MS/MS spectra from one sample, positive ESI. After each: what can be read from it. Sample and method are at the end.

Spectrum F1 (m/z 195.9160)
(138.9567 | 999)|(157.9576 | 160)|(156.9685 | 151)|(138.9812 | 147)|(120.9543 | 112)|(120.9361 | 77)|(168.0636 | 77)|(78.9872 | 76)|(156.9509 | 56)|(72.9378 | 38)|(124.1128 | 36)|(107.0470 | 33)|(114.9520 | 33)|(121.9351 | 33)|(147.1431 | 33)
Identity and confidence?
Reads as inorganic or metal-containing ion. RT 0.0 min.

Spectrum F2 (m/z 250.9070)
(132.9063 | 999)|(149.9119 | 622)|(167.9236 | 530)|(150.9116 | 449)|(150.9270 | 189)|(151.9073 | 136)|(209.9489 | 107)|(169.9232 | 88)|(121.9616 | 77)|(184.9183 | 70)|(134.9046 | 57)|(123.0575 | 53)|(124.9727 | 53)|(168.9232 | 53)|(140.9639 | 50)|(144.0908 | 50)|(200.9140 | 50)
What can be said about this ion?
Reads as inorganic or metal-containing ion. RT 0.0 min.

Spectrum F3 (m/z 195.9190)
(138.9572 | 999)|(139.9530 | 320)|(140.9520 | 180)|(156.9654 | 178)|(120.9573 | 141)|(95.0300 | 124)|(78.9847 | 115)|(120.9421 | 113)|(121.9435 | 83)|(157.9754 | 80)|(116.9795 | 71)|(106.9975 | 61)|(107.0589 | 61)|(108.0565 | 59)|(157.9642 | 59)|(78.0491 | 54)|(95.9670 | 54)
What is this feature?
Reads as inorganic or metal-containing ion. RT 0.3 min.

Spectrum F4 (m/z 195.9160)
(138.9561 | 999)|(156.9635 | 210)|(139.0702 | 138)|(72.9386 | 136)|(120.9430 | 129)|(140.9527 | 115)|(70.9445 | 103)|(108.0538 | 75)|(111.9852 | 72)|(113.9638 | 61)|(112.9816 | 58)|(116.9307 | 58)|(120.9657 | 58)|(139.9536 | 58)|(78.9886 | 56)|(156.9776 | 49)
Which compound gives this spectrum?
Reads as inorganic or metal-containing ion. RT 0.4 min.

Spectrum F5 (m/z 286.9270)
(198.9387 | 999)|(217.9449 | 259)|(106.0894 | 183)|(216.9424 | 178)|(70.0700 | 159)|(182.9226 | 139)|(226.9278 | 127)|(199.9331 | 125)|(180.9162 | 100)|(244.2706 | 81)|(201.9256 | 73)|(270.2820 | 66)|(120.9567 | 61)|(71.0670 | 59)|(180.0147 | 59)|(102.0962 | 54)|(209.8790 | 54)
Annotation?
Reads as inorganic or metal-containing ion. RT 0.4 min.

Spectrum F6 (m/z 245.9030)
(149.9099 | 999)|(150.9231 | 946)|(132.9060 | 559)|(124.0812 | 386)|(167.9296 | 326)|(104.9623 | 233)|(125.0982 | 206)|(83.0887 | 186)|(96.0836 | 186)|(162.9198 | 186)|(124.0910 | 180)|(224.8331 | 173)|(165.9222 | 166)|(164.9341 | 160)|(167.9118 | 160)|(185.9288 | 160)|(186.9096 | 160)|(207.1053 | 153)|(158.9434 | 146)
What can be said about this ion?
Reads as inorganic or metal-containing ion. RT 0.5 min.

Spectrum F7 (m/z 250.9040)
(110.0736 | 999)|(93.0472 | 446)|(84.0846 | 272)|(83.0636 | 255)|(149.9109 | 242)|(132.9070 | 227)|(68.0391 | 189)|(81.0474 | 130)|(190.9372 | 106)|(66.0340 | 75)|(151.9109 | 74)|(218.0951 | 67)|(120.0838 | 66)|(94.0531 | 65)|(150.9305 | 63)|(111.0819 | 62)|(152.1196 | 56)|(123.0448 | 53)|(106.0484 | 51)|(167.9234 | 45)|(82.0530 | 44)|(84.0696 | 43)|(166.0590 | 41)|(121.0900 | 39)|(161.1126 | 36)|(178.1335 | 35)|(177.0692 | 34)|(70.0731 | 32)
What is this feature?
Reads as inorganic or metal-containing ion. This scan alone may not settle the call. RT 0.6 min.

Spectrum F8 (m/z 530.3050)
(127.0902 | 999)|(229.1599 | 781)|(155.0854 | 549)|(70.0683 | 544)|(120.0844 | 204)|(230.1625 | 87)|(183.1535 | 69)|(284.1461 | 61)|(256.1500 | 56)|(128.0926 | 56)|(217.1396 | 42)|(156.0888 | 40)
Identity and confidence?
Composition C27H40N5O6+; not identified further. Much of the strong signal is not assigned to this ion. RT 0.6 min.

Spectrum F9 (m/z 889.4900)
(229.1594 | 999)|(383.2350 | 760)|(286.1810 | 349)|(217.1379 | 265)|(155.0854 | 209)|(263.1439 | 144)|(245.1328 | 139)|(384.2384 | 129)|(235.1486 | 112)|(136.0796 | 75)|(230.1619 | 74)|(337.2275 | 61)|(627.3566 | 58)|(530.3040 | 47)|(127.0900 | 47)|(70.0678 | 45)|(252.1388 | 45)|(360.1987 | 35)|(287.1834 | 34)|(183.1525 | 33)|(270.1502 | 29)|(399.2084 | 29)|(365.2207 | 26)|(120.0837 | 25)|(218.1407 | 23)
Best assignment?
Tentatively CCC(C)C(NC(=O)C1CCCN1C(=O)CNC(=O)C1CCCN1C(=O)C(Cc1ccccc1)NC(=O)C1CCCN1C(=O)C(Cc1ccc(O)cc1)NC(=O)C(N)C(C)C)C(=O)O or a related isomer (C46H64N8O10, [M+H]+). Class: Carboxylic acids and derivatives. RT 0.9 min.
Ranked candidates for C46H64N8O10 [M+H]+: CCC(C)C(NC(=O)C1CCCN1C(=O)CNC(=O)C1CCCN1C(=O)C(Cc1ccccc1)NC(=O)C1CCCN1C(=O)C(Cc1ccc(O)cc1)NC(=O)C(N)C(C)C)C(=O)O: 37%; CCC(C)C(NC(=O)C1CCCN1C(=O)CNC(=O)C1CCCN1C(=O)C(Cc1ccccc1)NC(=O)C1CCCN1C(=O)C(NC(=O)C(N)Cc1ccc(O)cc1)C(C)C)C(=O)O (in silico): 3%; something else: 60%
Peak formulas, by exact mass: 155.0854 C12H11+; 229.1594 C16H21O+; 235.1486 C18H19+; 252.1388 C17H18NO+; 263.1439 C19H19O+; 286.1810 C18H24NO2+; 337.2275 C22H29N2O+; 627.3566 C37H47N4O5+

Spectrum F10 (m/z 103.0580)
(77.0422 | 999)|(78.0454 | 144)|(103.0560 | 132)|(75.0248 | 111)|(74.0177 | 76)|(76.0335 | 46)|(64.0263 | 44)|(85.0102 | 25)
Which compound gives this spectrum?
Likely formula C5H10S ([M+H]+, ion C5H11S+). RT 0.9 min.
Ranked candidates for C5H10S [M+H]+: Cyclopentanethiol, SC1CCCC1: 22%; C#CS(C)(C)C: 3%; something else: 75%
Peak formulas, by exact mass: 77.0422 C3H9S+ (C2H2 lost)

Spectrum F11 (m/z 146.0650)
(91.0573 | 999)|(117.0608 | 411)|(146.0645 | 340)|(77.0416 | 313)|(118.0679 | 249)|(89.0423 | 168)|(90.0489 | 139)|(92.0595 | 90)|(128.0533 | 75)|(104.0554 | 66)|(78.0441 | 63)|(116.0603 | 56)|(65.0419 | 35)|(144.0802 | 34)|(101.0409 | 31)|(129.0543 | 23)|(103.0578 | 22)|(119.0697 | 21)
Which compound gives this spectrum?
Best ion formula, uncertain: C6H12NOS+. This spectrum alone may not be enough to confirm it. RT 1.0 min.
Peak formulas, by exact mass: 77.0416 C3H9S+ (C3H3NO lost); 89.0423 C4H9S+ (C2H3NO lost); 91.0573 C4H11S+ (C2HNO lost); 118.0679 C5H12NS+ (CO lost); 128.0533 C6H10NS+ (H2O lost); 146.0645 C6H12NOS+ precursor

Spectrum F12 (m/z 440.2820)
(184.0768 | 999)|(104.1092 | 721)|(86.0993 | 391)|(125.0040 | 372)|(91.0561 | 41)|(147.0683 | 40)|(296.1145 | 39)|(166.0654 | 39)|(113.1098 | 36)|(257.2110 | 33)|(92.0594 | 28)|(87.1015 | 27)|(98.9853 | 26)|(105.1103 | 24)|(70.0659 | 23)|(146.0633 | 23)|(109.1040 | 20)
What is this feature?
Composition C20H43NO7P+; not identified further. RT 1.8 min.

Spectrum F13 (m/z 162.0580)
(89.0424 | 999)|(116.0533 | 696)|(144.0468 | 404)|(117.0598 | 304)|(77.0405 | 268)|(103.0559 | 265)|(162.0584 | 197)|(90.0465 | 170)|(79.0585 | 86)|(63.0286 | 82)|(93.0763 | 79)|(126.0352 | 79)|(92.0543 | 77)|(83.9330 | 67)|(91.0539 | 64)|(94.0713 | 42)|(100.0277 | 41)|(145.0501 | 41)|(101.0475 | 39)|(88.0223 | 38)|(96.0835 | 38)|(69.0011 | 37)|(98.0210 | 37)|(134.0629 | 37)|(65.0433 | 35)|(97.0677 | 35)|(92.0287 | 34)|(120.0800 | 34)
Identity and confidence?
Likely formula C6H11NO2S ([M+H]+, ion C6H12NO2S+). This scan alone may not settle the call. RT 1.9 min.
Peak formulas, by exact mass: 89.0424 C4H9S+ (C2H3NO2 lost); 116.0533 C5H10NS+ (CH2O2 lost); 144.0468 C6H10NOS+ (H2O lost); 162.0584 C6H12NO2S+ precursor

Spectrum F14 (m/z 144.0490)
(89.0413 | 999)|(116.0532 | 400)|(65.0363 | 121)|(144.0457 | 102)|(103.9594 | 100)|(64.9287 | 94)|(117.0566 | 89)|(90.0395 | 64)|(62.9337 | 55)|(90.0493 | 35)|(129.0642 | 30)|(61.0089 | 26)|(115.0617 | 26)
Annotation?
Best ion formula, uncertain: C6H10NOS+. RT 2.0 min.
Peak formulas, by exact mass: 89.0413 C4H9S+ (C2HNO lost); 116.0532 C5H10NS+ (CO lost)

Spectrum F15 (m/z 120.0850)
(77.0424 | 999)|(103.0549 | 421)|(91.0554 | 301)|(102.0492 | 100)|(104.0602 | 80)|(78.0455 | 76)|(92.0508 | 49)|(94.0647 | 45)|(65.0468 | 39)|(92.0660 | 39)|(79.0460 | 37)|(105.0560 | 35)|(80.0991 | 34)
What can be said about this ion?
Composition C5H14NS+; not identified further. This scan alone may not settle the call. RT 2.1 min.
Peak formulas, by exact mass: 77.0424 C3H9S+ (C2H5N lost)

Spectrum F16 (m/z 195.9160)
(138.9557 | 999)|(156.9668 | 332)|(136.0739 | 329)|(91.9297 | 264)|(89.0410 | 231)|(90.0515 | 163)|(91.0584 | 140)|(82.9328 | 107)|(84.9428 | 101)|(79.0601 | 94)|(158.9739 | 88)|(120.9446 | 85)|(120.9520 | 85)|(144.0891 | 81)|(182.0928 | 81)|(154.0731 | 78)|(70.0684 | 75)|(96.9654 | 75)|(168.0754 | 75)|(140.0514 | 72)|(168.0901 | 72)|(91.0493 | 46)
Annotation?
Reads as inorganic or metal-containing ion. This scan alone may not settle the call. RT 2.3 min.

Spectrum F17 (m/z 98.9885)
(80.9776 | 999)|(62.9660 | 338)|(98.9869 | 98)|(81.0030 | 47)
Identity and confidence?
Reads as inorganic or metal-containing ion. This scan alone may not settle the call. RT 2.4 min.

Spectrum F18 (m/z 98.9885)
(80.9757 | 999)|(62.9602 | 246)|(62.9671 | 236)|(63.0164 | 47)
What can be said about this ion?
Reads as inorganic or metal-containing ion. This scan alone may not settle the call. RT 2.8 min.

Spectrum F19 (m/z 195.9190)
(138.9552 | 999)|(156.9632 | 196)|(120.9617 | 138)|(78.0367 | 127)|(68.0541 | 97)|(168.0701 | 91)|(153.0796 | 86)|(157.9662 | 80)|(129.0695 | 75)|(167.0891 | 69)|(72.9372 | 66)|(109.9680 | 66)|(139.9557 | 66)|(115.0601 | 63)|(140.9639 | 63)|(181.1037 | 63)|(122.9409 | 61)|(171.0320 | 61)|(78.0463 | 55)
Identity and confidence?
Reads as inorganic or metal-containing ion. This scan alone may not settle the call. RT 3.2 min.
